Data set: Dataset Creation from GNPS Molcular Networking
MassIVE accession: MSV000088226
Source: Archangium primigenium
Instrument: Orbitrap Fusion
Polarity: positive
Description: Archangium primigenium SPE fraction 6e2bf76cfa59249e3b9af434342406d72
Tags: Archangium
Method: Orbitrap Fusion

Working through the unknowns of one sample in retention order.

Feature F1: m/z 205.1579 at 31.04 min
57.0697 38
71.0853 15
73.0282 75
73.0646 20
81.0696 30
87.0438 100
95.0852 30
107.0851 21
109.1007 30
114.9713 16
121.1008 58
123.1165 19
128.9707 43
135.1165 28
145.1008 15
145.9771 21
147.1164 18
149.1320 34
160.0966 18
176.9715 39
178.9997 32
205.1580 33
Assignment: Composition C14H21O+; not identified further.

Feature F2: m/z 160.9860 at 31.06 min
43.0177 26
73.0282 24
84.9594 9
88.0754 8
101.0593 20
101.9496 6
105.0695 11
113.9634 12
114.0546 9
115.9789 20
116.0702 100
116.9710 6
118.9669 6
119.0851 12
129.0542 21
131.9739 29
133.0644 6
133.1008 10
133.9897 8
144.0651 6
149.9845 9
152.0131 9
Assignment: No formula scored well. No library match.

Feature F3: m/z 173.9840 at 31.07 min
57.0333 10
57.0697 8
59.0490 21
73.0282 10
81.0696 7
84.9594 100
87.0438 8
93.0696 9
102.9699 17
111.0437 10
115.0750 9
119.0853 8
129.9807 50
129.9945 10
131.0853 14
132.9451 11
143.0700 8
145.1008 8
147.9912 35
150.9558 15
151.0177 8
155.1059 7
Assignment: No formula scored well. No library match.

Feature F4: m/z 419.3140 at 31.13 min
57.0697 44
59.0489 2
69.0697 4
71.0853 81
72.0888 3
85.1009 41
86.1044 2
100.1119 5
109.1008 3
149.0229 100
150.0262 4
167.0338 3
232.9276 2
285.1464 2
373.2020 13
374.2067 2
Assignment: Candidate ion formulas, none certain: C26H43O4+ (score 0.82, explains 70%). Assuming C26H43O4+: fragments: 149.0229 C8H5O3+, 85.1009 C6H13+, 71.0853 C5H11+, 69.0697 C5H9+, 57.0697 C4H9+. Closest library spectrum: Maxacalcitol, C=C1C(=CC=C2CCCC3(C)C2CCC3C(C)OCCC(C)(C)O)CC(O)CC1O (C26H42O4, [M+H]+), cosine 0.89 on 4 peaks; too weak to name it.

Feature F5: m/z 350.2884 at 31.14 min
57.0697 22 C4H9+
59.0489 5 C3H7O+
71.0853 19 C5H11+
73.0282 2
85.1008 16 C6H13+
87.0437 22 C4H7O2+
89.0594 39
99.1164 3
101.0593 39 C5H9O2+
133.0855 13
151.0960 28 C6H15O4+ loss of C12H25NO
199.1688 3
227.1999 100
228.2034 9
Assignment: Ion C18H40NO5+, likely [M+NH4]+ of C18H36O5; structure open.
Ranked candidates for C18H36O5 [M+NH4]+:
2-[2-(2-hydroxyethoxy)ethoxy]ethyl dodecanoate, CCCCCCCCCCCC(=O)OCCOCCOCCO, p=0.23
none of these, p=0.77

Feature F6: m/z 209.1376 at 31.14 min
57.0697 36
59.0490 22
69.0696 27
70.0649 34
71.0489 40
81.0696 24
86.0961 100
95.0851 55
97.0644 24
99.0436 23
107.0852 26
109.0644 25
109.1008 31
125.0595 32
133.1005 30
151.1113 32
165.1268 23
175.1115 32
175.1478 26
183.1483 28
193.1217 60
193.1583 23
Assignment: Fragments with one fitting formula: 86.0961 C5H12N+, 70.0649 C4H8N+, 69.0696 C5H9+, 59.0490 C3H7O+, 57.0697 C4H9+. No formula scored well. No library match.

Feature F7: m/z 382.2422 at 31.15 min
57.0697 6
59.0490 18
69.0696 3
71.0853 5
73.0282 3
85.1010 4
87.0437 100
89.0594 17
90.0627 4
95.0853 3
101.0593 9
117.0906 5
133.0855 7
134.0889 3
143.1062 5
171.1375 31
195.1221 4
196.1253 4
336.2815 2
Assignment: Candidate ion formulas, none certain: C17H36NO8+ (score 0.64, explains 84%). The first would be C17H32O8 as [M+NH4]+. Assuming C17H36NO8+: assigned ions: 171.1375 C10H19O2+, 143.1062 C8H15O2+, 133.0855 C6H13O3+, 117.0906 C6H13O2+, 101.0593 C5H9O2+, 89.0594 C4H9O2+, 87.0437 C4H7O2+, 71.0853 C5H11+, 59.0490 C3H7O+, 57.0697 C4H9+. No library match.

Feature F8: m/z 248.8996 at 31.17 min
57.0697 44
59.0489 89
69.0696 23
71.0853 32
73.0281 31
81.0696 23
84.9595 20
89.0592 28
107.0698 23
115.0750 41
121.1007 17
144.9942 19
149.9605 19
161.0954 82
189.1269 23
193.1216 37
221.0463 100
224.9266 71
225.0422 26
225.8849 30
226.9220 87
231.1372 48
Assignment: No formula scored well. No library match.

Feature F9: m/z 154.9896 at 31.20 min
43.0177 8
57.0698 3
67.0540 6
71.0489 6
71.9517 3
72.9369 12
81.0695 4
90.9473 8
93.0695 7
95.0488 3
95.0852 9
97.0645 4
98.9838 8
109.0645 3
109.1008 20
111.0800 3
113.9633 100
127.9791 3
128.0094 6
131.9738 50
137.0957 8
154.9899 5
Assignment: Likely iron adduct ion: FeC4H7N2O+.

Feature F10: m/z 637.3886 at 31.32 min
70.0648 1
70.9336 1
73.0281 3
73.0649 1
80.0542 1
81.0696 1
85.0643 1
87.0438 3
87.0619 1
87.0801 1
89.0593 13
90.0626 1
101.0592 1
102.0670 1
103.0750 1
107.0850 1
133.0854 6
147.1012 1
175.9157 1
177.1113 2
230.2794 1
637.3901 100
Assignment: Fragments with one fitting formula: 147.1012 C7H15O3+, 133.0854 C6H13O3+, 107.0850 C8H11+, 103.0750 C5H11O2+, 101.0592 C5H9O2+, 89.0593 C4H9O2+, 87.0801 C5H11O+, 87.0438 C4H7O2+, 85.0643 C5H9O+, 81.0696 C6H9+, 73.0649 C4H9O+, 73.0281 C3H5O2+, 70.0648 C4H8N+. Candidate ion formulas, none certain: C30H57N2O12+ (score 0.24, explains 79%). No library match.

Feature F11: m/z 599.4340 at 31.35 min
71.0852 6 C5H11+
73.0281 21 C3H5O2+
75.0438 5 C3H7O2+
80.0541 9
81.0696 14 C6H9+
87.0437 22 C4H7O2+
87.0619 6
89.0593 78 C4H9O2+
95.0488 5 C6H7O+
99.0801 10 C6H11O+
101.0593 12 C5H9O2+
101.0957 6 C6H13O+
102.0671 7
103.0748 6 C5H11O2+
107.0851 6 C8H11+
115.0750 24 C6H11O2+
117.0906 100 C6H13O2+
133.0855 44 C6H13O3+
147.1012 5 C7H15O3+
157.1216 7 C9H17O2+
175.1325 14 C9H19O3+
177.1114 13 C8H17O4+
Assignment: [M+H]+ of C30H62O11; a weak lead is PPG (10), CC(O)COC(C)COC(C)COC(C)COC(C)COC(C)COC(C)COC(C)COC(C)COC(C)CO or something close to it.
Ranked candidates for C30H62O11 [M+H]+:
PPG (10), CC(O)COC(C)COC(C)COC(C)COC(C)COC(C)COC(C)COC(C)COC(C)COC(C)CO, p=0.14
none of these, p=0.86

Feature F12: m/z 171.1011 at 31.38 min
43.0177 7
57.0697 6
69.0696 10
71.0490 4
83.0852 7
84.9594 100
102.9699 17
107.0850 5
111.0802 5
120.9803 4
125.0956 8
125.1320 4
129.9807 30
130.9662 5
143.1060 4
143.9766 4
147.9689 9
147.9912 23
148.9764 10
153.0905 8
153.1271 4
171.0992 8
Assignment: Composition C9H15O3+; not identified further. This ion alone may not settle the call. Much of the strong signal is not assigned to this ion.

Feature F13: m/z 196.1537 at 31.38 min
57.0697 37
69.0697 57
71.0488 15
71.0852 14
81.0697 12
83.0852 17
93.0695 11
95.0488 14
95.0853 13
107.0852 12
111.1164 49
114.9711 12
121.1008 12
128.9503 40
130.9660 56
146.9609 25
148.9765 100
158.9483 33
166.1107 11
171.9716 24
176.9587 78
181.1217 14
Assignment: No formula scored well. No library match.

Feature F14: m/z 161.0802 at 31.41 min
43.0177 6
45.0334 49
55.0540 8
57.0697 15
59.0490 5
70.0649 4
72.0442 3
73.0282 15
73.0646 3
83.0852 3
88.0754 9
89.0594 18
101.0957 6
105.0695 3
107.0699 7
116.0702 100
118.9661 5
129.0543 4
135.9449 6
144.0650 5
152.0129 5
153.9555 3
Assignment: Ion C7H13O4+, likely [M+H]+ of C7H12O4; structure open. Much of the strong signal is not assigned to this ion.

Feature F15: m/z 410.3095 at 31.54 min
57.0697 33 C4H9+
59.0489 30 C3H7O+
71.0853 9 C5H11+
74.0962 19
81.0696 15 C6H9+
85.1009 21 C6H13+
87.0437 38 C4H7O2+
89.0594 73 C4H9O2+
90.0627 15
95.0851 10 C7H11+
97.1007 8 C7H13+
101.0593 100 C5H9O2+
109.1008 18 C8H13+
115.0751 25 C6H11O2+
117.0904 12 C6H13O2+
133.0855 42 C6H13O3+
145.1010 11 C11H13+
171.1373 80 C10H19O2+
195.1222 18 C8H19O5+
199.1687 29 C12H23O2+
364.3138 11
401.1676 10
Assignment: Ion C20H44NO7+, likely [M+NH4]+ of C20H40O7; structure open.
